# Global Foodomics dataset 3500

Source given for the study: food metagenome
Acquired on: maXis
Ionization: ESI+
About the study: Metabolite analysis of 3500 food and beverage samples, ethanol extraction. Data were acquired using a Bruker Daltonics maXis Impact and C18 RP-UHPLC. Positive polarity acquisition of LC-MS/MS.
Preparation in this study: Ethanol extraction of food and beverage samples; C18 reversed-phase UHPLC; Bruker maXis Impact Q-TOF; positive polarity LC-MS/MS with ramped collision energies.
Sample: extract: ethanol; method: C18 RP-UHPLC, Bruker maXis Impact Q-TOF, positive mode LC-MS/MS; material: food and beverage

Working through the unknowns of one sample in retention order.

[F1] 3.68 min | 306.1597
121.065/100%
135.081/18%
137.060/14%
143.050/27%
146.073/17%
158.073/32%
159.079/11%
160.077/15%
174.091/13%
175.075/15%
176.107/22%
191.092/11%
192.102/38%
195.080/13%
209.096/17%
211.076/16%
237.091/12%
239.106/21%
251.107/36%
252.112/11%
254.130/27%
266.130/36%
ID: Likely calcium adduct ion: CaC13H27N2O2Na+. Estimated probability 0.59.

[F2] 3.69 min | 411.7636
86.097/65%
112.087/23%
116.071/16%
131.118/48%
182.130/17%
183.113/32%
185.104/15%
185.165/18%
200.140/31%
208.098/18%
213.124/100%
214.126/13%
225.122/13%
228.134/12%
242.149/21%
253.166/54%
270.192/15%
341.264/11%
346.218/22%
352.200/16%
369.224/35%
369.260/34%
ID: Low-mass fragments fit 116.071 C5H10NO2+, 112.087 C5H10N3+, 86.097 C5H12N+.

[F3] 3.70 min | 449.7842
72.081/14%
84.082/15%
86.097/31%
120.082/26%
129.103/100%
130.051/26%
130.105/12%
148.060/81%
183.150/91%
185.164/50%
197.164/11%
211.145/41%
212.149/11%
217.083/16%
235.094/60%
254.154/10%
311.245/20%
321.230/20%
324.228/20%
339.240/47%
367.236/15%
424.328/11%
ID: Low-mass fragments fit 130.051 C5H8NO3+, 129.103 C6H13N2O+, 120.082 C8H10N+, 86.097 C5H12N+, 72.081 C4H10N+.
